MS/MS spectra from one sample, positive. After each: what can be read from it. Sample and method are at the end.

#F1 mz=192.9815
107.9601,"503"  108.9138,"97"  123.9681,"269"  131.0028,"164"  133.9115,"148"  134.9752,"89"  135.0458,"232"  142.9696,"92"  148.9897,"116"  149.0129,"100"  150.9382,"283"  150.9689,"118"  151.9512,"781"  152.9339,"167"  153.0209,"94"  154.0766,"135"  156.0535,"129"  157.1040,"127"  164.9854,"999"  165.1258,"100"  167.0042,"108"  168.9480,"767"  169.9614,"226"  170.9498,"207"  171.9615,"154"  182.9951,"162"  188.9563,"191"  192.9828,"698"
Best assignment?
Reads as inorganic or metal-containing ion. RT 466 s.

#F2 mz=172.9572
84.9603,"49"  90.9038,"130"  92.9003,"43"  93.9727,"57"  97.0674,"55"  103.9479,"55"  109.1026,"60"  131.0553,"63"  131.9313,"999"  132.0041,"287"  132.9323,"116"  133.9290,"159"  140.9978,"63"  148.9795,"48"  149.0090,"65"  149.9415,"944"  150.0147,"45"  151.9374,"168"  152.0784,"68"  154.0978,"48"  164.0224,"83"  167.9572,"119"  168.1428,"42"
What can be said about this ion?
Reads as inorganic or metal-containing ion. RT 467 s.

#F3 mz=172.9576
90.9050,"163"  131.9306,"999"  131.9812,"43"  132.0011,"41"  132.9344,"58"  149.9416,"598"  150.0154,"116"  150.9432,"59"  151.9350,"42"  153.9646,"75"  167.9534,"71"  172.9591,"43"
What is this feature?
Reads as inorganic or metal-containing ion. RT 468 s.

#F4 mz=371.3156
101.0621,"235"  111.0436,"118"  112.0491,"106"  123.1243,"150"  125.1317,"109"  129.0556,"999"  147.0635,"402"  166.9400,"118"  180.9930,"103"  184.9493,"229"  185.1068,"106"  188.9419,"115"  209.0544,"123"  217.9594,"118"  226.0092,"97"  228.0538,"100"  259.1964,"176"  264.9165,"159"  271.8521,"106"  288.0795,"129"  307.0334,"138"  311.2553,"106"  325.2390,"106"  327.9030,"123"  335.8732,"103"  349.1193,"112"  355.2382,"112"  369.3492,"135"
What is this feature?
Best ion formula, uncertain: C22H43O4+. Much of the strong signal is not assigned to this ion. RT 461 s.

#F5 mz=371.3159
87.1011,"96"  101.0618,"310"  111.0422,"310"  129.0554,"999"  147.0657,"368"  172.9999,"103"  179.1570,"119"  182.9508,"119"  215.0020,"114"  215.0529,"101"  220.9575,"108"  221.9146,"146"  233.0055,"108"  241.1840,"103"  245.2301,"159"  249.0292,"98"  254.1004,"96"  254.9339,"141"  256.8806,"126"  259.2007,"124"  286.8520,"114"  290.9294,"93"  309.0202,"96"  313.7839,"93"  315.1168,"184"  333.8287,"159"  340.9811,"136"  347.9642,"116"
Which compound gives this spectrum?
Ion formula C22H43O4+; adduct and structure open. Much of the strong signal is not assigned to this ion. RT 463 s.

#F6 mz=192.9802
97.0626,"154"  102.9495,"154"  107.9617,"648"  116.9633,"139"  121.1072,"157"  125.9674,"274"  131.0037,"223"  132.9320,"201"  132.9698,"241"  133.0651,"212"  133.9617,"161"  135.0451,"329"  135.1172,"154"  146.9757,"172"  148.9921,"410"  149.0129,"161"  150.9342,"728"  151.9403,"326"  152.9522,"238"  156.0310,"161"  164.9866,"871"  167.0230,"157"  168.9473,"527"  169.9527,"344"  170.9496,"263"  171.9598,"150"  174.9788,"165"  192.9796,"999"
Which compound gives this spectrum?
Reads as inorganic or metal-containing ion. RT 465 s.

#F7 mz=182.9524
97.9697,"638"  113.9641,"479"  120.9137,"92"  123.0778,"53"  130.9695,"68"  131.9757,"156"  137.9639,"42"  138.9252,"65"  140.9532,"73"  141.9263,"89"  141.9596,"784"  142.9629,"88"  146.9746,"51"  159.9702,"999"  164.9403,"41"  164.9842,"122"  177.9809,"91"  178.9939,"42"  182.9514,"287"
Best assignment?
Reads as inorganic or metal-containing ion. RT 461 s.

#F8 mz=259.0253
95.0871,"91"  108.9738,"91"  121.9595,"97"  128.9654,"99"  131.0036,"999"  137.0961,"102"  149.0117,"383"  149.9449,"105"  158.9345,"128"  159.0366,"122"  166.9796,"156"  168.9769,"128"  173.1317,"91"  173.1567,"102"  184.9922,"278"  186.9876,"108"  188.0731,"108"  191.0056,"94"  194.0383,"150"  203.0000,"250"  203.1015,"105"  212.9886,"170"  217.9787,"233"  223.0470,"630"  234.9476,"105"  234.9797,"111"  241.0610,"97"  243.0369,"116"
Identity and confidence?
Reads as iron adduct ion (FeC9H15O5+). This scan alone may not settle the call. RT 464 s.

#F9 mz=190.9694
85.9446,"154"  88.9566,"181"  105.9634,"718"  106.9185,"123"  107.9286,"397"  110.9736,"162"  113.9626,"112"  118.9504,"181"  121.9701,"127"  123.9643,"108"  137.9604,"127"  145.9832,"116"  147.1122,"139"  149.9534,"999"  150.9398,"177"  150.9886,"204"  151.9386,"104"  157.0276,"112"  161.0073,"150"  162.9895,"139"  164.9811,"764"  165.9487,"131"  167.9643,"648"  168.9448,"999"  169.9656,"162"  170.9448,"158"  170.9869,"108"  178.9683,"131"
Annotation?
Reads as inorganic or metal-containing ion. RT 461 s.

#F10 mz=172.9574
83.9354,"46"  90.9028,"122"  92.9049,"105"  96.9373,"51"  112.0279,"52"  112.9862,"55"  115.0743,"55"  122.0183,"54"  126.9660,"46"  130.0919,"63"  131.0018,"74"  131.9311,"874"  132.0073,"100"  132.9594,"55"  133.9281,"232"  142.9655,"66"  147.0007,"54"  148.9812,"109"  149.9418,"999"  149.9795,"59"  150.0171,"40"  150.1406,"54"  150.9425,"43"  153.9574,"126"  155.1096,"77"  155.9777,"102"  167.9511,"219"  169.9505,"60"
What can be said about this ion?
Reads as inorganic or metal-containing ion. RT 463 s.

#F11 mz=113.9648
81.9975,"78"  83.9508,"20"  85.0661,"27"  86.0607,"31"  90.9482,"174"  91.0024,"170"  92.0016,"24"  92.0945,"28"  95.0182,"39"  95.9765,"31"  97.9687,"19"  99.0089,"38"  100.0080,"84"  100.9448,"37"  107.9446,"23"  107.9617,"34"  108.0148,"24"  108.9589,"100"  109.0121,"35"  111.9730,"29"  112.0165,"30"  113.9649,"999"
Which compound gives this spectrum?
Not annotated. RT 468 s.

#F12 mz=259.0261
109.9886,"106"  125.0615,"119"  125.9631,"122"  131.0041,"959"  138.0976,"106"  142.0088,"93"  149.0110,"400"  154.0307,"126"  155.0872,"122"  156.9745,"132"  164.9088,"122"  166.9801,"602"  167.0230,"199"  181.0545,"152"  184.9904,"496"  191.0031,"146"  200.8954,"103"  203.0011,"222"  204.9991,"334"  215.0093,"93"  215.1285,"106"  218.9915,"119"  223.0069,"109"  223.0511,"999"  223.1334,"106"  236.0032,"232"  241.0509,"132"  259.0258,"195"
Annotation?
Reads as iron adduct ion (FeC9H15O5+). This scan alone may not settle the call. RT 466 s.

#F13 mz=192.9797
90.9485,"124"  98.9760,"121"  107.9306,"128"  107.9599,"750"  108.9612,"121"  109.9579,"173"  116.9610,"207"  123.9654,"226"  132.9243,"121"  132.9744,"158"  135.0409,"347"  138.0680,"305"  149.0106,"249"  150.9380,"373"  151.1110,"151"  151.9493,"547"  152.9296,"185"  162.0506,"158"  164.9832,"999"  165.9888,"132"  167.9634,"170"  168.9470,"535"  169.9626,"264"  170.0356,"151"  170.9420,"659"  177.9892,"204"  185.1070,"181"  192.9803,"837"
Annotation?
Reads as inorganic or metal-containing ion. RT 463 s.

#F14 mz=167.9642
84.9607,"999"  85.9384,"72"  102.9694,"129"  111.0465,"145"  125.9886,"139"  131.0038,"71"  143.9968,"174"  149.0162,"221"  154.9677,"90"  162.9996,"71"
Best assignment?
Reads as inorganic or metal-containing ion. RT 465 s.

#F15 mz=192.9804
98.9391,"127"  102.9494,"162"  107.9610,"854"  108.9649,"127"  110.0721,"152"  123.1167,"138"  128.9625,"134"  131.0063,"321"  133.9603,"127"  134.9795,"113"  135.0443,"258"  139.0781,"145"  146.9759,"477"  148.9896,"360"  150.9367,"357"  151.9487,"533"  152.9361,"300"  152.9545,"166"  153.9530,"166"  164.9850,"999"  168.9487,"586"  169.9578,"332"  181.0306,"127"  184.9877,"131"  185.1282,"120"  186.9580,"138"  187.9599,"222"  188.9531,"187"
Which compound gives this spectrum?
Reads as inorganic or metal-containing ion. RT 461 s.

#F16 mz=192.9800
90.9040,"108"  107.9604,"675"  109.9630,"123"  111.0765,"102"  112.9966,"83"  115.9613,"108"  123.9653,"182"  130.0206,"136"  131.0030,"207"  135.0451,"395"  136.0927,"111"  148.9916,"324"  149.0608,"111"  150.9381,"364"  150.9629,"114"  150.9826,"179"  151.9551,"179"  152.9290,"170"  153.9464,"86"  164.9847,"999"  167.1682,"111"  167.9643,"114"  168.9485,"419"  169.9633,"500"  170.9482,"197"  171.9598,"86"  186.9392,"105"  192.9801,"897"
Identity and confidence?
Reads as inorganic or metal-containing ion. RT 465 s.

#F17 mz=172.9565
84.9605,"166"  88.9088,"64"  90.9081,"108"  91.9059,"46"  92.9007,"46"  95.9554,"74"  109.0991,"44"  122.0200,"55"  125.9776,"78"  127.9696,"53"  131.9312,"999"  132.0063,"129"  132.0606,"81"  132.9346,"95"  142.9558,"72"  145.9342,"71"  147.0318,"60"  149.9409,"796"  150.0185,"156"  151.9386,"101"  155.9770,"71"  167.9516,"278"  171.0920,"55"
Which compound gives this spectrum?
Reads as inorganic or metal-containing ion. RT 466 s.

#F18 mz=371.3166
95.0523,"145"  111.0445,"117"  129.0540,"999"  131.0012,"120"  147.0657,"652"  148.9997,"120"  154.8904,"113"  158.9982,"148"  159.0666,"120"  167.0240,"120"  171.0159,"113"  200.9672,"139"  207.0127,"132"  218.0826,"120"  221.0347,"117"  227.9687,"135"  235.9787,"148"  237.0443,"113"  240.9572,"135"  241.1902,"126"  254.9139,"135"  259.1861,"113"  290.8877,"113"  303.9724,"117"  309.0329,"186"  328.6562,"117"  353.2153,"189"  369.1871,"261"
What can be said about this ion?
Best ion formula, uncertain: C22H43O4+. Much of the strong signal is not assigned to this ion. RT 466 s.

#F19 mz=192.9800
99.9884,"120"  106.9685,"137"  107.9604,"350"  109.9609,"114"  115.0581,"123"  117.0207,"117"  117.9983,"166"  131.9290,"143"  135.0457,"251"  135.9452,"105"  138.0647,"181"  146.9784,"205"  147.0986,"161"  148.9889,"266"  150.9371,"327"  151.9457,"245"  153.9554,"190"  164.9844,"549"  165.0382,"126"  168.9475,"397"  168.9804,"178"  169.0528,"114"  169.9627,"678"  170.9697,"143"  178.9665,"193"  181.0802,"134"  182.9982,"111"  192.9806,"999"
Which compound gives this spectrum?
Reads as inorganic or metal-containing ion. RT 462 s.

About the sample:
Mass spectrometer: maXis 4G
Sample metadata: run type: blank
Project: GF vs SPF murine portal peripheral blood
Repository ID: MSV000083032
